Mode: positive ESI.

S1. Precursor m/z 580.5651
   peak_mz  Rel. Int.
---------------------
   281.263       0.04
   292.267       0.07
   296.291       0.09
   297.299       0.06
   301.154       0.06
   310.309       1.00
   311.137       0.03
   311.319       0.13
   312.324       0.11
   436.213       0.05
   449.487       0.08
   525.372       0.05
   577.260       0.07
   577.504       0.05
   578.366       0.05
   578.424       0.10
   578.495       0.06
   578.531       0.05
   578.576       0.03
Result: Tentative composition C37H74NO3+. Estimated probability 0.80. Observed at 11.5 min.
Assigned peaks: 310.309 = C20H40NO+

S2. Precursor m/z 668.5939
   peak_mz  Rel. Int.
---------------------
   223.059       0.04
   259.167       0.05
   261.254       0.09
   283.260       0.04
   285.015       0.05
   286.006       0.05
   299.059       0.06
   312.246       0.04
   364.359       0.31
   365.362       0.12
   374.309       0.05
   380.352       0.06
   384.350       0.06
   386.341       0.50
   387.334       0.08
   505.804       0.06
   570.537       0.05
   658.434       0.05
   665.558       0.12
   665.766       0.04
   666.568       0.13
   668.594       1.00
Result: Tentative composition C39H78N3O5+. Another ion of the same compound would help confirm this. Observed at 11.6 min.

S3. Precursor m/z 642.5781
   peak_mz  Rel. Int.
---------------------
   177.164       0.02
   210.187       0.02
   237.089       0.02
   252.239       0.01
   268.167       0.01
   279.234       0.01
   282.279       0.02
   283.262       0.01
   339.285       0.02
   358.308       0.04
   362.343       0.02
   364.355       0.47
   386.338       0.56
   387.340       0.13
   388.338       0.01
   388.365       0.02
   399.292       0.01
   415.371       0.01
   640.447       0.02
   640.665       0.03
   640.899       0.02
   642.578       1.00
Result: Tentative composition C37H76N3O5+. Another ion of the same compound would help confirm this. Observed at 11.6 min.

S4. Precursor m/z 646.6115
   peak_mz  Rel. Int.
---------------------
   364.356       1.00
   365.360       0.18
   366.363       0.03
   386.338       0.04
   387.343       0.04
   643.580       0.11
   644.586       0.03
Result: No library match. Tentative formulas, best first: C42H80NO3+, score 0.35. Observed at 11.7 min.

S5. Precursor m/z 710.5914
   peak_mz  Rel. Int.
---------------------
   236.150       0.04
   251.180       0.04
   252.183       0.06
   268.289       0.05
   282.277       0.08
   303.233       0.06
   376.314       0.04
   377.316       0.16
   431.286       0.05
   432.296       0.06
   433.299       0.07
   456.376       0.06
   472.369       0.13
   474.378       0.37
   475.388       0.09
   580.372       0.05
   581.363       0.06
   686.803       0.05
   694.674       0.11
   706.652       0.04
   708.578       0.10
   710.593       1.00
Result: Tentative composition C42H80NO7+. Observed at 11.7 min.

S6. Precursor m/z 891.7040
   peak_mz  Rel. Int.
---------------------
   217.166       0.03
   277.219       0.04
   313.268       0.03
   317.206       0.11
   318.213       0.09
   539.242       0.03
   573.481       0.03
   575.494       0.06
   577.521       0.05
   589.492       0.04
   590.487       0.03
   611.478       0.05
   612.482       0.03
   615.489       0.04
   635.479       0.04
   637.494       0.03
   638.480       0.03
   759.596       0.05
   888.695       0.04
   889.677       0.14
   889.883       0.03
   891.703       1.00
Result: Tentative composition C55H96NaO7+. The call may need more than this one scan. Observed at 11.9 min.

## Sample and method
Acquired on: maXis
Method: C18 reversed phase, ESI, maXis Q-TOF
Run type: blank
Data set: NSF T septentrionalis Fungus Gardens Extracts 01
